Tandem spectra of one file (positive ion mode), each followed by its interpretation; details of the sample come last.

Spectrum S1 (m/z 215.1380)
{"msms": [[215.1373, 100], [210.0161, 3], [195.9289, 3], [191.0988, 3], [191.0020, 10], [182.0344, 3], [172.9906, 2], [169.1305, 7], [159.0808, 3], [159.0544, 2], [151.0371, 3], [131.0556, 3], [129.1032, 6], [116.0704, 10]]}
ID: Tentative composition C10H19N2O3+. This scan alone may not settle the call. Retention 0.5 min.

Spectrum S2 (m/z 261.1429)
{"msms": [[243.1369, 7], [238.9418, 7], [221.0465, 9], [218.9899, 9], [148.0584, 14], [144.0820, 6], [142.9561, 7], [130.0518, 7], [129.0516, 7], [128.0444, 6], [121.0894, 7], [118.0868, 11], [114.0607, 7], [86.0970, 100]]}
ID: C11H21N2O5+; most likely C11H20N2O5 as [M+H]+. No structure assigned. Likely class: Carboxylic acids and derivatives. (p = 0.79). Retention 0.5 min.
Annotated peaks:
148.0584: C5H10NO4+
118.0868: C5H12NO2+
86.0970: C5H12N+

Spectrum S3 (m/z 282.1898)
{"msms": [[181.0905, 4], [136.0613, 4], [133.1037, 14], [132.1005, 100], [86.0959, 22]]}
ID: C12H28NO6+; most likely C12H27NO6 as [M+H]+. No structure assigned. This scan alone may not settle the call. (p = 0.77). Retention 0.5 min.
Possible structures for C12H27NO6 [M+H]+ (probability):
OCCOCCOCCOCCN(CCO)CCO, p=0.13
OCCOCCNCCOCCOCCOCCO, p=0.05
none of these, p=0.82
Annotated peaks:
132.1005: C6H14NO2+
86.0959: C5H12N+

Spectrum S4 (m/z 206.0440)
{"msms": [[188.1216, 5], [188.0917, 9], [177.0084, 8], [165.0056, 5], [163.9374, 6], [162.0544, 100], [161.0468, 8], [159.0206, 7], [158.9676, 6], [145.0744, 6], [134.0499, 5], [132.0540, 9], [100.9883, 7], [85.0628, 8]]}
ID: Tentative composition C10H8NO4+. (p = 0.61). Retention 0.6 min.
Annotated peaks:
162.0544: C9H8NO2+

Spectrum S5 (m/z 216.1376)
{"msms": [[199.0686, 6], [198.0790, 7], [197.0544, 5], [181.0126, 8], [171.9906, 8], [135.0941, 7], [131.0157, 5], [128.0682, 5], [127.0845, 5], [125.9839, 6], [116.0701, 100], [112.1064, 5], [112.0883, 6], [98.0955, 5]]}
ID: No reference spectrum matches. No confident formula. Small ions: 98.0955 C6H12N+. Retention 0.7 min.

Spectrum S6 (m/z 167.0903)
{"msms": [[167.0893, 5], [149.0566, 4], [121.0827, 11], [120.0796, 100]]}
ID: Likely Phenylalanine, NC(Cc1ccccc1)C(=O)O (C9H11NO2, [M+H]+). What was isolated is the M+1 isotope of that ion. (p = 0.72). Retention 0.8 min.

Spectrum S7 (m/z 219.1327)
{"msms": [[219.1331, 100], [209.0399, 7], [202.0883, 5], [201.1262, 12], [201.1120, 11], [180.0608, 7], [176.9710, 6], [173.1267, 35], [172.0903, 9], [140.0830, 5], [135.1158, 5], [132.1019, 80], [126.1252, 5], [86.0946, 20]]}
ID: C9H19N2O4+; most likely C9H18N2O4 as [M+H]+. No structure assigned. Likely class: Carboxylic acids and derivatives. This scan alone may not settle the call. (p = 0.83). Retention 0.8 min.
Possible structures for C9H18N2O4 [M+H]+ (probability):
Serylleucine, CC(C)CC(NC(=O)C(N)CO)C(=O)O, p=0.15
CC(C)CC(NC(=O)C(O)CN)C(=O)O, p=0.04
none of these, p=0.81
Annotated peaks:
219.1331: precursor
173.1267: C8H17N2O2+
132.1019: C6H14NO2+
86.0946: C5H12N+

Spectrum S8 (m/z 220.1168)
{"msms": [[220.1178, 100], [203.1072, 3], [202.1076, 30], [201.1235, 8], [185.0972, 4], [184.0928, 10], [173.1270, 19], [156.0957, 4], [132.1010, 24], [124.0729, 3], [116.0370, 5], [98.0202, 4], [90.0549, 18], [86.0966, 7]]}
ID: [M+H]+ of C9H17NO5; best candidate, uncertain: pantothenic acid, CC(C)(CO)C(O)C(=O)NCCC(=O)O. This scan alone may not settle the call. (p = 0.54). Retention 0.8 min.
Possible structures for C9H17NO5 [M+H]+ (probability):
pantothenic acid, CC(C)(CO)C(O)C(=O)NCCC(=O)O, p=0.54
3-[(2,4-dihydroxy-4-methylpentanoyl)amino]propanoic acid, CC(C)(O)CC(O)C(=O)NCCC(=O)O, p=0.04
Hyacinthacine c2, OCC1CC(O)C2C(O)C(O)C(CO)N12, p=0.04
none of these, p=0.38
Annotated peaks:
220.1178: precursor
202.1076: C9H16NO4+
132.1010: C6H14NO2+
90.0549: C3H8NO2+
86.0966: C5H12N+

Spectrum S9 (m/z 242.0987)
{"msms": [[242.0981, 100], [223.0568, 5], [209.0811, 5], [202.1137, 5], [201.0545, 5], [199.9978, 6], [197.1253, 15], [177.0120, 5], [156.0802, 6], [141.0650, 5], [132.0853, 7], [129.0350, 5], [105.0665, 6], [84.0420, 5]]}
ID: Ion formula C9H17NNaO5+; adduct and structure open. This scan alone may not settle the call. Retention 0.8 min.

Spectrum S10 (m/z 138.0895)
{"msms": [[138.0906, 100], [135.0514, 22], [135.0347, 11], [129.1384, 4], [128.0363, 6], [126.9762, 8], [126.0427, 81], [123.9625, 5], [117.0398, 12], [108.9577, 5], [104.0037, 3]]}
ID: Tentative composition C8H12NO+. This scan alone may not settle the call. Some main peaks are unassigned, so the spectrum may be mixed. Retention 0.9 min.

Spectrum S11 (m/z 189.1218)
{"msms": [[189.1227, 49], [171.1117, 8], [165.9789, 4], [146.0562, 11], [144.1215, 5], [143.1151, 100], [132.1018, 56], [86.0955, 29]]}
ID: Ion formula C8H17N2O3+; adduct and structure open. This scan alone may not settle the call. Retention 0.9 min.

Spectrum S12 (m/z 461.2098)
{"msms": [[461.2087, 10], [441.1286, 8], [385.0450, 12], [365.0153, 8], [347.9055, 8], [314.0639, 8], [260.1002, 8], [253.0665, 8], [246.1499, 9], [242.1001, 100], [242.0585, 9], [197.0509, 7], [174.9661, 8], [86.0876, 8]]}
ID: Ion formula C18H34N2NaO10+; adduct and structure open. This scan alone may not settle the call. (p = 0.93). Retention 0.9 min.
Annotated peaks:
461.2087: precursor
197.0509: C6H10N2NaO4+

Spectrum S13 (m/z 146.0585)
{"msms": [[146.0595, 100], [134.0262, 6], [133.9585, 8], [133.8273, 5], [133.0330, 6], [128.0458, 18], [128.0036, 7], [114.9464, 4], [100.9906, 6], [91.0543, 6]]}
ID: Ion formula C9H8NO+; adduct and structure open. This scan alone may not settle the call. Retention 1.0 min.

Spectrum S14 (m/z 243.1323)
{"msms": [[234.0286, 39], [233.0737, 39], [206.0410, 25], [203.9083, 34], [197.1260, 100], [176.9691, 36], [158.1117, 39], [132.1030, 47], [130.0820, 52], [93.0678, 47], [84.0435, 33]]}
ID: C11H19N2O4+; most likely C11H18N2O4 as [M+H]+. No structure assigned. Retention 1.0 min.

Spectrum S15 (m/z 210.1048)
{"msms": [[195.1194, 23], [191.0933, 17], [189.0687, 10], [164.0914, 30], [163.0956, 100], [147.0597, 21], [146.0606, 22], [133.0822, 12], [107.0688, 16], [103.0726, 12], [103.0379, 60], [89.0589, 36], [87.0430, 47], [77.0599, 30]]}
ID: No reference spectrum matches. No confident formula. Retention 1.0 min.

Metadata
Species: Homo sapiens
Mass spectrometer: maXis
Study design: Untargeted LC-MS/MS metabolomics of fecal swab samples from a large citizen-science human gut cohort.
Material: feces
Clinical group: unhealthy (not otherwise specified)
Extract: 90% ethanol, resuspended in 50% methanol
Project: AmericanGut3K dataset
Tags: Fecal
